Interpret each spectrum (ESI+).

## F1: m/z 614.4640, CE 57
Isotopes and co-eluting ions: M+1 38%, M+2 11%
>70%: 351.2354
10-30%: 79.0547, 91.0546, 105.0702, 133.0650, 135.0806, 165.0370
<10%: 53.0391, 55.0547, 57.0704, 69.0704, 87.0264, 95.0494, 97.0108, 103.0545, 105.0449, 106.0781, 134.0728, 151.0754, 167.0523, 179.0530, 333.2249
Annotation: Fragments with one fitting formula: 135.0806 C9H11O+, 105.0702 C8H9+, 103.0545 C8H7+, 95.0494 C6H7O+, 91.0546 C7H7+, 79.0547 C6H7+. Elutes at 0.4 min.

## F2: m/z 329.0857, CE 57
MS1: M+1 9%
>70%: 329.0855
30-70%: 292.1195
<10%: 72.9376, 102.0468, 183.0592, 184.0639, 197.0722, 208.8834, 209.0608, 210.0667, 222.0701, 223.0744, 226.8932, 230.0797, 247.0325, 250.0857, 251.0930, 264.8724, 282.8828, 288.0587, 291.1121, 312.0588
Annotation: Probably not a sample metabolite as such: iron adduct ion, FeC12H23N3O2S+. Confidence 0.65. Elutes at 0.4 min.

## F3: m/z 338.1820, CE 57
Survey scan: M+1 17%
>70%: 338.1821 [C15H24N5O4+ (precursor)]
30-70%: 70.0656 [C4H8N+], 195.1127 [C10H15N2O2+ (loss of C5H9N3O2)]
10-30%: 98.0604 [C5H8NO+], 125.0710 [C6H9N2O+], 167.1176 [C9H15N2O+ (loss of C6H9N3O3)]
<10%: 54.0389, 56.0499 [C3H6N+], 68.0499 [C4H6N+], 74.0602 [C3H8NO+], 74.9306, 80.0498 [C5H6N+], 85.0338, 98.0537, 122.0966 [C8H12N+], 195.8040, 210.0872 [C9H12N3O3+ (loss of C6H12N2O)], 320.1729 [C15H22N5O3+ (loss of H2O)]
Annotation: Best ion formula, uncertain: C15H24N5O4+. Confidence 0.59. Elutes at 2.2 min.

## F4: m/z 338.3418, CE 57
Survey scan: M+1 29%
>70%: 338.3421 [C22H44NO+ (precursor)]
10-30%: 55.0548 [C4H7+], 57.0705 [C4H9+], 67.0548 [C5H7+], 69.0704 [C5H9+], 83.0860 [C6H11+], 97.1017 [C7H13+], 303.3037, 321.3158 [C22H41O+ (loss of NH3)]
<10%: 71.0860 [C5H11+], 79.0546 [C6H7+], 81.0702 [C6H9+], 93.0706 [C7H9+], 95.0860 [C7H11+], 97.0658 [C6H9O+], 100.0761 [C5H10NO+], 111.1176 [C8H15+], 121.1011 [C9H13+], 135.0540, 136.0625, 168.0524, 247.1317
Annotation: A weak lead: FA 22:1 amide, C22H43NO, [M+H]+. Confidence 0.54. Elutes at 0.4 min.

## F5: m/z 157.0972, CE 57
>70%: 70.0657 [C4H8N+ (loss of C3H5NO2)], 115.0868 [C5H11N2O+ (loss of C2H2O)]
30-70%: 79.0217
<10%: 61.0112, 63.9983, 97.0764 [C5H9N2+ (loss of C2H4O2)], 98.0605, 111.0917, 112.0758, 139.0866, 140.0709, 157.0975 [C7H13N2O2+ (precursor)]
Annotation: Likely formula C7H12N2O2 ([M+H]+, ion C7H13N2O2+). Confidence 0.81. The spectrum may be mixed. Elutes at 0.8 min.
Structure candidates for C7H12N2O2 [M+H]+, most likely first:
- CC(=O)NC1CCCNC1=O: 0.33
- none of these: 0.67

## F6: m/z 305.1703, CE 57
>70%: 100.0760 [C5H10NO+], 305.1710 [C13H25N2O6+ (precursor)]
30-70%: 58.0657 [C3H8N+], 86.0604 [C4H8NO+], 146.0811 [C6H12NO3+ (loss of C7H13NO3)], 160.0967 [C7H14NO3+ (loss of C6H11NO3)], 245.1491
10-30%: 56.0501 [C3H6N+], 72.0815 [C4H10N+], 82.0657 [C5H8N+], 287.1591
<10%: 55.0546 [C4H7+], 57.0579, 70.0657 [C4H8N+], 84.0812 [C5H10N+], 86.0968 [C5H12N+], 118.0864 [C5H12NO2+ (loss of C8H13NO4)], 128.1070 [C7H14NO+ (loss of C6H11NO5)], 142.0862 [C7H12NO2+ (loss of C6H13NO4)], 144.1029 [C7H14NO2+ (loss of C6H11NO4)], 158.1187 [C8H16NO2+ (loss of C5H9NO4)], 259.1657 [C12H23N2O4+ (loss of CH2O2)]
Annotation: Likely formula C13H24N2O6 ([M+H]+, ion C13H25N2O6+). Confidence 0.85. Elutes at 0.7 min.

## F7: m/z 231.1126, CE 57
>70%: 72.0813 [C4H10N+ (loss of C9H5NO2)]
30-70%: 86.0969
10-30%: 55.0548 [C4H7+ (loss of C9H8N2O2)]
<10%: 56.0501, 57.0579, 69.0705, 118.0865, 130.0653, 132.1021, 143.0733, 158.0966 [C11H12N+ (loss of C2H3NO2)], 168.0810, 185.1648, 188.0707, 214.0863, 231.1141 [C13H15N2O2+ (precursor)]
Annotation: Likely Tetrahydroharman-3-carboxylic acid, CC1NC(C(=O)O)Cc2c1[nH]c1ccccc21 (C13H14N2O2, [M+H]+). Confidence 0.74. The spectrum may be mixed. Elutes at 2.2 min.
Structure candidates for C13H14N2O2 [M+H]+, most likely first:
- Tetrahydroharman-3-carboxylic acid, CC1NC(C(=O)O)Cc2c1[nH]c1ccccc21: 0.74
- CC1c2c([nH]c3ccccc23)CNC1C(=O)O: 0.04
- none of these: 0.22

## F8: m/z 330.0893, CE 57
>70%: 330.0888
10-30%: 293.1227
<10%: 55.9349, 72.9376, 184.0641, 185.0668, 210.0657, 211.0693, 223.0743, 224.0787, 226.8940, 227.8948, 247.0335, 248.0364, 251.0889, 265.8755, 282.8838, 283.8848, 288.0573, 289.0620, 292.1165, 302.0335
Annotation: Best ion formula, uncertain: C14H17N3NaO3S+. This ion alone may not settle the call. Elutes at 0.4 min.

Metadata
Instrument: Thermo Q Exactive HF hybrid Orbitrap
This injection: treatment: Midazolamhydrochloride; dose: 20 µM; run type: medium control; medium: Brain Heart Infusion; material: bacterial growth medium
Study: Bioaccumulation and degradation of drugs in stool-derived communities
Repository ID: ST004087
